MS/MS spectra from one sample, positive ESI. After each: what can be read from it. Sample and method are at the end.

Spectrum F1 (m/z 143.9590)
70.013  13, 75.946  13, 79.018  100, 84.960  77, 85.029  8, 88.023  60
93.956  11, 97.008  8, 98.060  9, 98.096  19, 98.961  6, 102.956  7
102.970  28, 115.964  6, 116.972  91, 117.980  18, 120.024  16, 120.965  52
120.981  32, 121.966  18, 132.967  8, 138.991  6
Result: Likely inorganic or metal-containing ion. (p = 0.80). RT 931 s.

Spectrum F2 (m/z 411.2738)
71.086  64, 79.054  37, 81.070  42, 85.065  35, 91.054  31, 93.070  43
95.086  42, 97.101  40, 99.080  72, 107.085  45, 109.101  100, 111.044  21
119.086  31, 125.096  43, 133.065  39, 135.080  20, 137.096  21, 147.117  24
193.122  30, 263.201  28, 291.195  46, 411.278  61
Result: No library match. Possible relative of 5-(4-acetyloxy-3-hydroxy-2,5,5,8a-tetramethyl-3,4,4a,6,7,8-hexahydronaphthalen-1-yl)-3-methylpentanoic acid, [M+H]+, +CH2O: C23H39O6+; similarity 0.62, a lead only. Ranked ion formulas (unconfirmed): C23H39O6+ 0.89. Assuming C23H39O6+: main product ions: 291.195 C18H27O3+, 263.201 C17H27O2+, 193.122 C12H17O2+, 147.117 C11H15+, 137.096 C9H13O+, 135.080 C9H11O+, 133.065 C9H9O+, 125.096 C8H13O+, 119.086 C9H11+, 111.044 C6H7O2+, 109.101 C8H13+, 107.085 C8H11+, 99.080 C6H11O+, 97.101 C7H13+, 95.086 C7H11+, 93.070 C7H9+, 91.054 C7H7+, 85.065 C5H9O+, 81.070 C6H9+, 79.054 C6H7+, 71.086 C5H11+. RT 698 s.

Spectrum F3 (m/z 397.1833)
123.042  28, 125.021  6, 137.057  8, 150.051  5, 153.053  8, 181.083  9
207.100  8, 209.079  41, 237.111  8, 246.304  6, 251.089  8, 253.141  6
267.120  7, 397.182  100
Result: Best ion formula, uncertain: C18H30NaO8+. (p = 0.70). RT 882 s.
Annotated peaks: 123.042: C5H8NaO2+; 125.021: C4H6NaO3+; 137.057: C6H10NaO2+; 153.053: C6H10NaO3+; 181.083: C8H14NaO3+; 207.100: C10H16NaO3+ (C8H14O5 lost); 209.079: C9H14NaO4+ (C9H16O4 lost); 237.111: C13H17O4+ (C5H13NaO4 lost); 251.089: C11H16NaO5+ (C7H14O3 lost); 253.141: C12H22NaO4+ (C6H8O4 lost); 267.120: C12H20NaO5+ (C6H10O3 lost); 397.182: C18H30NaO8+ precursor
Possible structures for C18H30O8 [M+Na]+ (probability): tetraethyl hexane-1,1,6,6-tetracarboxylate, CCOC(=O)C(CCCCC(C(=O)OCC)C(=O)OCC)C(=O)OCC 13%; not listed 87%

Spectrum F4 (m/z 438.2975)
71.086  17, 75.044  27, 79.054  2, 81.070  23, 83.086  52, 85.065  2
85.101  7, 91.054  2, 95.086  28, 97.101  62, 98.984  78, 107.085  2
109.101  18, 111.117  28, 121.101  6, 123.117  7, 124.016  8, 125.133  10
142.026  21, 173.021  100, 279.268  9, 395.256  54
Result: Tentatively the lipid LPE O-16:1 (C21H44NO6P, [M+H]+). (p = 0.61). RT 711 s.
Annotated peaks: 71.086: C5H11+; 75.044: C3H7O2+; 81.070: C6H9+; 83.086: C6H11+; 85.101: C6H13+; 95.086: C7H11+; 97.101: C7H13+; 98.984: H4O4P+; 109.101: C8H13+; 111.117: C8H15+; 121.101: C9H13+; 123.117: C9H15+; 124.016: C2H7NO3P+; 125.133: C9H17+; 142.026: C2H9NO4P+; 173.021: C3H10O6P+; 279.268: C19H35O+ (C2H10NO5P lost); 395.256: C19H40O6P+ (C2H5N lost)

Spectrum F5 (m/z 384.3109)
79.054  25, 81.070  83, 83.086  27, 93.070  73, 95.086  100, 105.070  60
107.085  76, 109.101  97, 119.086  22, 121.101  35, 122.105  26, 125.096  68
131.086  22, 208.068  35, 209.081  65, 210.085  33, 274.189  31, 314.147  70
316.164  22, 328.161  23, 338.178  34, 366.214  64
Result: Best ion formula, uncertain: C22H42NO4+. (p = 0.82). RT 799 s.
Annotated peaks: 79.054: C6H7+; 81.070: C6H9+; 83.086: C6H11+; 93.070: C7H9+; 95.086: C7H11+; 105.070: C8H9+; 107.085: C8H11+; 109.101: C8H13+; 119.086: C9H11+; 121.101: C9H13+; 125.096: C8H13O+; 131.086: C10H11+

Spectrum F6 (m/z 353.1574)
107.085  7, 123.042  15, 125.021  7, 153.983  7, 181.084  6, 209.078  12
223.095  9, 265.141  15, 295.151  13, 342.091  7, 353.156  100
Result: Best ion formula, uncertain: C16H26NaO7+. The call may need more than this one scan. (p = 0.63). RT 900 s.
Annotated peaks: 107.085: C8H11+; 123.042: C5H8NaO2+; 125.021: C4H6NaO3+; 181.084: C8H14NaO3+ (C8H12O4 lost); 209.078: C9H14NaO4+ (C7H12O3 lost); 223.095: C10H16NaO4+ (C6H10O3 lost); 265.141: C13H22NaO4+ (C3H4O3 lost); 295.151: C14H24NaO5+ (C2H2O2 lost); 353.156: C16H26NaO7+ precursor

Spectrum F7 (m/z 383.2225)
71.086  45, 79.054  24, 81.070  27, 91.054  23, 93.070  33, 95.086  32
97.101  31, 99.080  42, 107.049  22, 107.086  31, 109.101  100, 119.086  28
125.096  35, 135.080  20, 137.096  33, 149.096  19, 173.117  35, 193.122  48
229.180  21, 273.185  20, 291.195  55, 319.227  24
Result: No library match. Ranked ion formulas (unconfirmed): C24H31O4+ 0.55. Assuming C24H31O4+: fragments: 291.195 C18H27O3+, 273.185 C18H25O2+, 229.180 C13H25O3+, 193.122 C12H17O2+, 173.117 C9H17O3+, 149.096 C10H13O+, 137.096 C9H13O+, 135.080 C9H11O+, 125.096 C8H13O+, 119.086 C9H11+, 109.101 C8H13+, 107.086 C8H11+, 107.049 C7H7O+, 99.080 C6H11O+, 97.101 C7H13+, 95.086 C7H11+, 93.070 C7H9+, 91.054 C7H7+, 81.070 C6H9+, 79.054 C6H7+, 71.086 C5H11+. RT 802 s.

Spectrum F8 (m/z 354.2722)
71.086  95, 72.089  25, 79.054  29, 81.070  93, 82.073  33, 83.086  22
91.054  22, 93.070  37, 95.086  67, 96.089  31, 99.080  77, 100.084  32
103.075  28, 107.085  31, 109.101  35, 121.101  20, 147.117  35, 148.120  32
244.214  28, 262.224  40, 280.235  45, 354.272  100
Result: Tentatively the lipid MG 18:2;O (C21H38O5, [M+H-H2O]+). The selected precursor is its M+1 isotope peak. (p = 0.51). RT 731 s.

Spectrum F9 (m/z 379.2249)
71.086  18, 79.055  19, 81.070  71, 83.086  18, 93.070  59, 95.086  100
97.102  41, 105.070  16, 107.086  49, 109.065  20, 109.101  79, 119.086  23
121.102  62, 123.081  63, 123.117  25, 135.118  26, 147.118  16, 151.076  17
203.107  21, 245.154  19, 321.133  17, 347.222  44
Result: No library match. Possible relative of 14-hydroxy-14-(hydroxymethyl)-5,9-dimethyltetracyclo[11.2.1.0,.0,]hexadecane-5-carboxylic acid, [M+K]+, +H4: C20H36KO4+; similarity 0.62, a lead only. Ranked ion formulas (unconfirmed): C25H31O3+ 0.28. Fragments with one fitting formula: 147.118 C11H15+, 135.118 C10H15+, 123.117 C9H15+, 123.081 C8H11O+, 121.102 C9H13+, 119.086 C9H11+, 109.101 C8H13+, 109.065 C7H9O+, 107.086 C8H11+, 105.070 C8H9+, 97.102 C7H13+, 95.086 C7H11+, 93.070 C7H9+, 83.086 C6H11+, 81.070 C6H9+, 79.055 C6H7+, 71.086 C5H11+. RT 771 s.

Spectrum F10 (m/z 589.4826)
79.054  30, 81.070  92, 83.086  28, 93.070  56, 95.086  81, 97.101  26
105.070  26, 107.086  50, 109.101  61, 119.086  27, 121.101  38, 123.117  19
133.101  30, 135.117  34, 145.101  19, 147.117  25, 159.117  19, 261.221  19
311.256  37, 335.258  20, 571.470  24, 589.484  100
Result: Best ion formula, uncertain: C37H65O5+. This scan alone may not settle the call. (p = 0.82). RT 862 s.
Annotated peaks: 79.054: C6H7+; 81.070: C6H9+; 83.086: C6H11+; 93.070: C7H9+; 95.086: C7H11+; 97.101: C7H13+; 105.070: C8H9+; 107.086: C8H11+; 109.101: C8H13+; 119.086: C9H11+; 121.101: C9H13+; 123.117: C9H15+; 133.101: C10H13+; 135.117: C10H15+; 145.101: C11H13+; 147.117: C11H15+; 159.117: C12H15+; 261.221: C18H29O+; 311.256: C19H35O3+; 335.258: C21H35O3+; 571.470: C37H63O4+ (H2O lost); 589.484: C37H65O5+ precursor

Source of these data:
Organism: Solanum lycopersicum
Mass spectrometer: Q Exactive
Study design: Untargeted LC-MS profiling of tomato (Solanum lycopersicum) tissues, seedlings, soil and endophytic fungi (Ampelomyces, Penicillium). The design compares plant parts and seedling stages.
Run details: method: Scherzo column, positive ESI, Q Exactive; extract: methanol-water (1:1); material: Roots
Title: Tomato Endophyte Positive Mode
MassIVE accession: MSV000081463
